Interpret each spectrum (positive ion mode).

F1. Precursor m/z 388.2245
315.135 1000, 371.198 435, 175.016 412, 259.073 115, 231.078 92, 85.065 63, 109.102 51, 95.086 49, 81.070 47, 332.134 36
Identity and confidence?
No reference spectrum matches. Formula candidates: C24H31NNaO2+ (score 0.21, explains 94%). Losses from the precursor: NH3 to 371.198. By mass alone: 109.102 C8H13+, 85.065 C5H9O+. Eluted at 10.1 min.

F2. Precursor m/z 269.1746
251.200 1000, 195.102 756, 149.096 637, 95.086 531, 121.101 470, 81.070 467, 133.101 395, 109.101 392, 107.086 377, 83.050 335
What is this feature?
Likely formula C15H24O4 ([M+H]+, ion C15H25O4+). Eluted at 10.1 min.
Assigned peaks: 81.070 C6H9+; 83.050 C5H7O+; 95.086 C7H11+; 107.086 C8H11+; 109.101 C8H13+; 195.102 C11H15O3+ loss of C4H10O

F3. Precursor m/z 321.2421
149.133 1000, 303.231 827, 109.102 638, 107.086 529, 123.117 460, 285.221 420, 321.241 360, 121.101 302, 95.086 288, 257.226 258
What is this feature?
Likely formula C20H32O3 ([M+H]+, ion C20H33O3+). Likely class: Prenol lipids. Eluted at 10.2 min.
Assigned peaks: 95.086 C7H11+; 107.086 C8H11+; 109.102 C8H13+; 123.117 C9H15+; 149.133 C11H17+; 257.226 C19H29+ loss of CH2O2 + H2O; 285.221 C20H29O+ loss of 2 H2O; 321.241 precursor

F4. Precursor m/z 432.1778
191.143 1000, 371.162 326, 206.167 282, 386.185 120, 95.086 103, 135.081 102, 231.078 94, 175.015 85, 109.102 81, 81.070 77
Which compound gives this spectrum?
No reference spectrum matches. Formula candidates: C19H31NO8P+ (score 0.75, explains 96%); C24H27NNaO5+ (score 0.09, explains 96%). Under C19H31NO8P+: fragment formulas: 371.162 C18H28O6P+, 231.078 C10H16O4P+, 191.143 C13H19O+, 175.015 C6H8O4P+, 109.102 C8H13+, 95.086 C7H11+, 81.070 C6H9+. Eluted at 10.2 min.

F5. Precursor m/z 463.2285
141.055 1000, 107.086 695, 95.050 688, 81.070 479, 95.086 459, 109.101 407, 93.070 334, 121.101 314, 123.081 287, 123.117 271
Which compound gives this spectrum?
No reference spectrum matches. No formula scored well. By mass alone: 141.055 C7H9O3+, 123.117 C9H15+, 109.101 C8H13+, 107.086 C8H11+, 95.086 C7H11+, 95.050 C6H7O+, 93.070 C7H9+, 81.070 C6H9+. Eluted at 10.1 min.

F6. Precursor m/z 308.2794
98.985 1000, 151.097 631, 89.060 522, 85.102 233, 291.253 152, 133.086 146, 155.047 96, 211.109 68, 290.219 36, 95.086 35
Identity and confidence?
Likely formula C16H34O4 ([M+NH4]+, ion C16H38NO4+). Likely class: Organooxygen compounds. Eluted at 10.2 min.
Assigned peaks: 85.102 C6H13+; 151.097 C6H15O4+; 291.253 C16H35O4+ loss of NH3
Ranked candidates for C16H34O4 [M+NH4]+: 2-[2-(2-decoxyethoxy)ethoxy]ethanol, CCCCCCCCCCOCCOCCOCCO, p=0.18; 2-[2-[2-(8-methylnonoxy)ethoxy]ethoxy]ethanol, CC(C)CCCCCCCOCCOCCOCCO, p=0.08; 2-[2-[2-(2-methylnonoxy)ethoxy]ethoxy]ethanol, CCCCCCCC(C)COCCOCCOCCO, p=0.04; 2-[2-[2-(3-methylnonoxy)ethoxy]ethoxy]ethanol, CCCCCCC(C)CCOCCOCCOCCO, p=0.03; not listed, p=0.67

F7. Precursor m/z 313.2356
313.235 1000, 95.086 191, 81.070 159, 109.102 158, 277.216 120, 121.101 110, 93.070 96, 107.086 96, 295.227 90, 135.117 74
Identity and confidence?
Ion formula probably C16H34NaO4+. This ion alone may not settle the call. Eluted at 10.1 min.
Assigned peaks: 81.070 C6H9+; 93.070 C7H9+; 95.086 C7H11+; 107.086 C8H11+; 109.102 C8H13+; 135.117 C10H15+; 313.235 precursor

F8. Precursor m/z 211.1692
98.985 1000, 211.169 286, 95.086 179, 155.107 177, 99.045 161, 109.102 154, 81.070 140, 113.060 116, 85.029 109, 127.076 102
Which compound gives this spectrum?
Likely formula C13H22O2 ([M+H]+, ion C13H23O2+). A better scan would help confirm this. Eluted at 10.2 min.
Assigned peaks: 81.070 C6H9+; 85.029 C4H5O2+; 95.086 C7H11+; 99.045 C5H7O2+; 109.102 C8H13+; 113.060 C6H9O2+ loss of C7H14; 127.076 C7H11O2+ loss of C6H12; 155.107 C9H15O2+ loss of C4H8; 211.169 precursor
Ranked candidates for C13H22O2 [M+H]+: prop-2-ynyl decanoate, C#CCOC(=O)CCCCCCCCC, p=0.05; 5-nonyl-3H-furan-2-one, CCCCCCCCCC1=CCC(=O)O1, p=0.04; 10-methyldodec-3-en-4-olide, CCC(C)CCCCCC1=CCC(=O)O1, p=0.03; not listed, p=0.88

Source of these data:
Source given for the study: Lingulodinium
MS platform: Q Exactive
Study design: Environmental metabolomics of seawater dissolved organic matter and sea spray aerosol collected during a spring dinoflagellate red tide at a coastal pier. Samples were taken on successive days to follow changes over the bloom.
Material: sea spray aerosol (PPL extracted)
Method: positive mode
Setting: coastal pier, red tide bloom
Data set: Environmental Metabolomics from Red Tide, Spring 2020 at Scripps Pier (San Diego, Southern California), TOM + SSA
Tags: DOM, TOM, Environmental Metabolomics, Sea Spray Aerosols, Red Tide, Dinoflagelate
MassIVE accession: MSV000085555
